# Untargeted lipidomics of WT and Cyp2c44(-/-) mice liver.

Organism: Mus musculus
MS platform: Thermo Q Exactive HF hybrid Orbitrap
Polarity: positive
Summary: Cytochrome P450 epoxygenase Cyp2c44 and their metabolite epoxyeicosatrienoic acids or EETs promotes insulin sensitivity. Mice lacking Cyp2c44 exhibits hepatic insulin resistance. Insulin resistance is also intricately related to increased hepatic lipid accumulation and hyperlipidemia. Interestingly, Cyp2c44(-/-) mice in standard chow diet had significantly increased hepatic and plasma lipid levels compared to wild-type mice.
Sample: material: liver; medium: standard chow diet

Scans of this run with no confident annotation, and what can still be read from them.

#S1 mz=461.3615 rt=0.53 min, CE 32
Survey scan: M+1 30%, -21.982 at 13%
57.0700[78%] <C4H9+>,71.0854[83%] <C5H11+>,
81.0699[2%],83.0854[7%] <C6H11+>,
85.1010[100%] <C6H13+>,95.0852[3%],
99.1167[13%] <C7H15+>,109.1011[2%],
113.1321[2%],141.1633[8%] <C10H21+>,
149.0231[65%] <C8H5O3+>,155.1421[3%],
155.1790[3%],167.0332[5%] <C8H7O4+>,
289.1784[3%],301.0004[2%],
303.1945[3%],307.1898[4%] <C18H27O4+>,
321.2051[3%],461.3630[4%] <C29H49O4+ (precursor)>
[M+H]+ of C29H48O4; a weak lead is CC(C)CCCCCCCCOC(=O)c1ccccc1C(=O)OCCCCCCCC(C)C or something close to it. (p = 0.51).
Candidates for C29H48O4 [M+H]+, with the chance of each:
- 0.08 CC(C)CCCCCCCCOC(=O)c1ccccc1C(=O)OCCCCCCCC(C)C
- 0.08 1-O-decyl 2-O-undecyl benzene-1,2-dicarboxylate, CCCCCCCCCCCOC(=O)c1ccccc1C(=O)OCCCCCCCCCC
- 0.05 CC(C)CCCCCCCCCCOC(=O)c1ccccc1C(=O)OCCCCCC(C)C
- 0.04 1-O-decyl 2-O-(9-methyldecyl) benzene-1,2-dicarboxylate, CCCCCCCCCCOC(=O)c1ccccc1C(=O)OCCCCCCCCC(C)C
- 0.03 2-O-(8-methylnonyl) 1-O-undecyl benzene-1,2-dicarboxylate, CCCCCCCCCCCOC(=O)c1ccccc1C(=O)OCCCCCCCC(C)C
- 0.72 not listed

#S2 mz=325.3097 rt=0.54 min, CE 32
55.0544[51%] <C4H7+>,57.0700[100%] <C4H9+>,
67.0541[50%] <C5H7+>,69.0698[95%] <C5H9+>,
71.0855[63%] <C5H11+>,81.0698[84%] <C6H9+>,
83.0854[81%] <C6H11+>,85.1009[44%] <C6H13+>,
93.0697[45%] <C7H9+>,95.0854[93%] <C7H11+>,
97.0647[42%] <C6H9O+>,97.1012[58%] <C7H13+>,
107.0852[41%] <C8H11+>,109.1010[69%] <C8H13+>,
121.1009[81%],123.0802[77%],
135.1168[39%] <C10H15+>,139.1116[39%] <C9H15O+>,
247.2417[55%] <C18H31+ loss of C3H10O2>,265.2518[65%] <C18H33O+ loss of C3H8O>,
267.1592[47%],283.2621[59%] <C18H35O2+ loss of C3H6>
C21H41O2+; most likely C21H40O2 as [M+H]+. No structure assigned. (p = 0.82) The spectrum may be mixed.

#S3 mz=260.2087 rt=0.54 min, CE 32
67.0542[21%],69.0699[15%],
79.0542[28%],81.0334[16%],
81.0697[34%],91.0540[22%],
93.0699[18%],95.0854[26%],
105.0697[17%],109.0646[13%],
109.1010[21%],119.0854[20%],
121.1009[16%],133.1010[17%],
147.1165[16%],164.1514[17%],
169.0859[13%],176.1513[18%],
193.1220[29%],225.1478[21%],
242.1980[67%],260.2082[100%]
Precursor loses H2O to 242.1980. Small ions: 109.1010 C8H13+, 95.0854 C7H11+, 93.0699 C7H9+, 81.0697 C6H9+, 79.0542 C6H7+, 69.0699 C5H9+, 67.0542 C5H7+. No confident formula. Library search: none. The spectrum may be mixed.

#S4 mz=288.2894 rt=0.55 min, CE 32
57.0699[53%] <C4H9+>,67.0541[54%] <C5H7+>,
69.0698[60%] <C5H9+>,71.0855[35%] <C5H11+>,
79.0543[33%] <C6H7+>,81.0698[78%] <C6H9+>,
91.0540[51%],93.0698[41%] <C7H9+>,
95.0854[100%] <C7H11+>,105.0698[41%],
107.0854[33%] <C8H11+>,109.1011[67%] <C8H13+>,
119.0855[38%],121.1008[39%],
123.1165[35%],213.9989[34%],
217.1950[31%],235.2050[46%],
253.2164[40%],270.2288[32%],
271.2266[54%],271.2629[88%] <C17H35O2+ loss of NH3>
Best ion formula, uncertain: C17H38NO2+. This ion alone may not settle the call. (p = 0.84) The spectrum may be mixed.

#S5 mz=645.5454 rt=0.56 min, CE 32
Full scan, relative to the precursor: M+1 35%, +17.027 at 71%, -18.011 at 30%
57.0699[10%] <C4H9+>,59.0603[7%],
67.0540[15%] <C5H7+>,69.0699[7%] <C5H9+>,
70.0652[6%],71.0854[10%] <C5H11+>,
81.0697[10%] <C6H9+>,83.0854[7%] <C6H11+>,
85.1009[8%] <C6H13+>,95.0851[14%] <C7H11+>,
97.1009[9%] <C7H13+>,109.1007[7%] <C8H13+>,
119.0851[9%] <C9H11+>,133.1006[11%] <C10H13+>,
171.1162[8%] <C13H15+>,203.1788[11%] <C15H23+>,
269.2259[25%] <C20H29+>,287.2366[53%] <C20H31O+>,
341.3046[100%] <C21H41O3+>,361.2726[10%] <C23H37O3+>,
627.5319[11%] <C41H71O4+ loss of H2O>,645.5458[76%] <C41H73O5+ (precursor)>
Best ion formula, uncertain: C41H73O5+.

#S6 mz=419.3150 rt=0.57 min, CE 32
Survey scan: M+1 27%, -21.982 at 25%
57.0699[47%] <C4H9+>,59.0604[22%],
69.0698[11%] <C5H9+>,71.0854[100%] <C5H11+>,
74.0963[47%],75.0997[7%],
81.0696[12%] <C6H9+>,85.1011[67%] <C6H13+>,
95.0853[16%] <C7H11+>,97.0646[34%] <C6H9O+>,
99.0438[20%] <C5H7O2+>,101.0594[12%] <C5H9O2+>,
109.0645[8%] <C7H9O+>,109.1009[9%] <C8H13+>,
111.0802[9%] <C7H11O+>,113.0592[18%] <C6H9O2+>,
115.0751[19%] <C6H11O2+>,123.0800[19%],
127.1480[11%] <C9H19+>,135.1161[9%] <C10H15+>,
149.0230[77%] <C8H5O3+>,300.9927[15%]
[M+H]+ of C26H42O4; probably Diisononyl phthalate, CC(C)CCCCCCOC(=O)c1ccccc1C(=O)OCCCCCCC(C)C or a near isomer. This scan alone may not settle the call. (p = 0.77).
Candidates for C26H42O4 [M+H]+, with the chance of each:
- 0.43 Diisononyl phthalate, CC(C)CCCCCCOC(=O)c1ccccc1C(=O)OCCCCCCC(C)C
- 0.12 Maxacalcitol, C=C1C(=CC=C2CCCC3(C)C2CCC3C(C)OCCC(C)(C)O)CC(O)CC1O
- 0.09 Bis(3,5,5-trimethylhexyl) phthalate, CC(CCOC(=O)c1ccccc1C(=O)OCCC(C)CC(C)(C)C)CC(C)(C)C
- 0.06 bis(2,3-dimethylheptan-2-yl) benzene-1,2-dicarboxylate, CCCCC(C)C(C)(C)OC(=O)c1ccccc1C(=O)OC(C)(C)C(C)CCCC
- 0.03 bis(2,4-dimethylheptyl) benzene-1,2-dicarboxylate, CCCC(C)CC(C)COC(=O)c1ccccc1C(=O)OCC(C)CC(C)CCC
- 0.27 not listed

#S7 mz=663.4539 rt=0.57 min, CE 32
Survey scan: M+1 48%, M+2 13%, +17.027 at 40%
57.0700[27%] <C4H9+>,67.0540[5%] <C5H7+>,
81.0699[5%] <C6H9+>,93.0697[4%],
95.0858[7%] <C7H11+>,97.0647[6%] <C6H9O+>,
119.0855[6%] <C9H11+>,184.0737[7%],
251.0481[5%],269.2270[4%],
287.2379[5%] <C20H31O+>,300.9782[4%],
327.0777[55%],341.3040[23%],
342.3076[17%],383.1400[29%] <C22H24O4P+>,
439.2022[35%] <C26H32O4P+>,495.2646[100%] <C30H40O4P+>,
551.3278[32%] <C34H48O4P+>,607.3908[45%] <C38H56O4P+ loss of C4H8>,
628.5339[7%],663.4552[69%] <C42H64O4P+ (precursor)>
[M+H]+ of C42H63O4P; probably Tris(2,4-di-tert-butylphenyl)phosphate, CC(C)(C)c1ccc(OP(=O)(Oc2ccc(C(C)(C)C)cc2C(C)(C)C)Oc2ccc(C(C)(C)C)cc2C(C)(C)C)c(C(C)(C)C)c1 or a near isomer. (p = 0.76).
Candidates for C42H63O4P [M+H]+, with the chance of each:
- 0.30 Tris(2,4-di-tert-butylphenyl)phosphate, CC(C)(C)c1ccc(OP(=O)(Oc2ccc(C(C)(C)C)cc2C(C)(C)C)Oc2ccc(C(C)(C)C)cc2C(C)(C)C)c(C(C)(C)C)c1
- 0.05 tris(3,5-ditert-butylphenyl) phosphate, CC(C)(C)c1cc(OP(=O)(Oc2cc(C(C)(C)C)cc(C(C)(C)C)c2)Oc2cc(C(C)(C)C)cc(C(C)(C)C)c2)cc(C(C)(C)C)c1
- 0.05 tris[2-(2,4,4-trimethylpentan-2-yl)phenyl] phosphate, CC(C)(C)CC(C)(C)c1ccccc1OP(=O)(Oc1ccccc1C(C)(C)CC(C)(C)C)Oc1ccccc1C(C)(C)CC(C)(C)C
- 0.60 not listed

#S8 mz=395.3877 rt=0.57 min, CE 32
69.0697[75%] <C5H9+>,71.0854[30%] <C5H11+>,
81.0696[52%] <C6H9+>,83.0853[48%] <C6H11+>,
85.0648[33%] <C5H9O+>,95.0852[71%] <C7H11+>,
97.0645[63%] <C6H9O+>,97.1010[41%] <C7H13+>,
99.0439[34%] <C5H7O2+>,101.0593[35%] <C5H9O2+>,
107.0852[29%] <C8H11+>,109.0646[37%] <C7H9O+>,
109.1007[75%] <C8H13+>,111.0801[36%] <C7H11O+>,
121.1008[32%],123.0804[100%],
123.1162[35%],137.0962[34%] <C9H13O+>,
151.1470[31%] <C11H19+>,169.0852[30%],
300.9818[37%],395.3878[60%] <C26H51O2+ (precursor)>
Best ion formula, uncertain: C26H51O2+. (p = 0.76) The spectrum may be mixed.

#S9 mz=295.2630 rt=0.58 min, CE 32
67.0541[34%] <C5H7+>,81.0699[48%] <C6H9+>,
83.0854[45%] <C6H11+>,91.0538[38%] <C7H7+>,
95.0852[48%] <C7H11+>,97.0647[44%] <C6H9O+>,
107.0850[32%] <C8H11+>,109.1011[43%] <C8H13+>,
114.8935[32%],123.0802[91%],
135.1171[30%] <C10H15+>,179.1426[37%] <C12H19O+>,
216.1689[58%],277.2158[100%]
Best ion formula, uncertain: C19H35O2+. (p = 0.82) The spectrum may be mixed.

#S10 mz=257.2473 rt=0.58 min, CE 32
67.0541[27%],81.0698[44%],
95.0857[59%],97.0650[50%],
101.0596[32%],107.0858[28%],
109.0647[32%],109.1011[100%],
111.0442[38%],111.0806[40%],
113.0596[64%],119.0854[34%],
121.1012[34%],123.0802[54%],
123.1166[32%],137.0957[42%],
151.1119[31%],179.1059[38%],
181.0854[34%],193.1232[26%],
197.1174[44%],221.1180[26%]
C16H33O2+; most likely C16H32O2 as [M+H]+. No structure assigned.

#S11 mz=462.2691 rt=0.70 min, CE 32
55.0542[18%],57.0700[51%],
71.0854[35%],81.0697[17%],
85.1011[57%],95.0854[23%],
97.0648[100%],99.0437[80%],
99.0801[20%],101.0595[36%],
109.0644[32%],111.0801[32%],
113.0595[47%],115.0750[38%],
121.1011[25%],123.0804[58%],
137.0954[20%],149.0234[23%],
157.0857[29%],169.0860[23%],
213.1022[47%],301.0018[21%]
Tentative formulas, best first: C22H40NO9+, score 0.55. Under C22H40NO9+: fragment formulas: 169.0860 C9H13O3+, 157.0857 C8H13O3+, 149.0234 C8H5O3+, 137.0954 C9H13O+, 115.0750 C6H11O2+, 113.0595 C6H9O2+, 111.0801 C7H11O+, 109.0644 C7H9O+, 101.0595 C5H9O2+, 99.0801 C6H11O+, 99.0437 C5H7O2+, 97.0648 C6H9O+, 95.0854 C7H11+, 85.1011 C6H13+, 81.0697 C6H9+, 71.0854 C5H11+, 57.0700 C4H9+, 55.0542 C4H7+. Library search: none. The spectrum may be mixed.

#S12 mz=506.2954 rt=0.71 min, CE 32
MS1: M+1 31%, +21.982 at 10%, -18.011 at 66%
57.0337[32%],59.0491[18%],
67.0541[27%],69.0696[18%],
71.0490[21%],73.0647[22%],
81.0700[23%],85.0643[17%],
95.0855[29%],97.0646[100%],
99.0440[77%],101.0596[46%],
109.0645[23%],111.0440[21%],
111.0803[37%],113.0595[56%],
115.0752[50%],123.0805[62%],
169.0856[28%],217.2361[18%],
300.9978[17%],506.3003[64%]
Small ions: 95.0855 C7H11+, 81.0700 C6H9+, 69.0696 C5H9+, 67.0541 C5H7+, 59.0491 C3H7O+, 57.0337 C3H5O+. Tentative formulas, best first: C24H44NO10+, score 0.47. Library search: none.

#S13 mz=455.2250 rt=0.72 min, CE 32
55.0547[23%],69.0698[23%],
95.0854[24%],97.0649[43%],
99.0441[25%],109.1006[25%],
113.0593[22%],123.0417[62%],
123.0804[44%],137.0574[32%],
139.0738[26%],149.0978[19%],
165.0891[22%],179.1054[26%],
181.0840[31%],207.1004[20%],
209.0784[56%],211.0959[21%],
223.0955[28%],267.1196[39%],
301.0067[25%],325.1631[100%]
Small ions: 109.1006 C8H13+, 95.0854 C7H11+, 69.0698 C5H9+, 55.0547 C4H7+. Tentative formulas, best first: C21H36NaO9+, score 0.20. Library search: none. The spectrum may be mixed.

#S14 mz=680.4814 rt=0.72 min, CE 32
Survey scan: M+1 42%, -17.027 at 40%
57.0701[15%] <C4H9+>,69.0698[5%] <C5H9+>,
73.0649[6%] <C4H9O+>,81.0702[5%] <C6H9+>,
89.0598[7%],97.0647[11%] <C6H9O+>,
99.0438[9%],101.0595[9%],
111.0803[5%] <C7H11O+>,115.0751[5%],
123.0801[11%],300.9752[7%],
321.0099[5%],327.0781[43%],
383.1393[33%] <C22H24O4P+>,439.2014[25%] <C26H32O4P+>,
495.2648[75%] <C30H40O4P+>,519.5106[4%],
534.2849[5%],551.3258[49%] <C34H48O4P+>,
607.3882[32%] <C38H56O4P+ loss of C4H11N>,663.4544[100%] <C42H64O4P+ loss of NH3>
C42H67NO4P+; most likely C42H63O4P as [M+NH4]+. No structure assigned. (p = 0.84).
Candidates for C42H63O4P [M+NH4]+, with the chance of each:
- 0.30 Tris(2,4-di-tert-butylphenyl)phosphate, CC(C)(C)c1ccc(OP(=O)(Oc2ccc(C(C)(C)C)cc2C(C)(C)C)Oc2ccc(C(C)(C)C)cc2C(C)(C)C)c(C(C)(C)C)c1
- 0.70 not listed

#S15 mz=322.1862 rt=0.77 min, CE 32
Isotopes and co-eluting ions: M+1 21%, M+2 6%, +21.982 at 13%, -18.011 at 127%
55.0543[41%] <C4H7+>,57.0336[57%] <C3H5O+>,
59.0492[34%] <C3H7O+>,67.0541[31%] <C5H7+>,
69.0333[45%] <C4H5O+>,71.0490[45%] <C4H7O+>,
73.0648[26%] <C4H9O+>,79.0537[23%] <C6H7+>,
83.0491[31%] <C5H7O+>,85.0647[39%] <C5H9O+>,
93.0697[27%] <C7H9+>,95.0855[70%] <C7H11+>,
97.0646[67%] <C6H9O+>,99.0442[88%] <C5H7O2+>,
101.0594[39%] <C5H9O2+>,109.0645[20%] <C7H9O+>,
109.1008[19%] <C8H13+>,111.0802[100%] <C7H11O+>,
113.0594[58%] <C6H9O2+>,115.0753[23%] <C6H11O2+>,
123.0802[37%],300.9808[23%]
C14H28NO7+; most likely C14H24O7 as [M+NH4]+. No structure assigned. (p = 0.76)
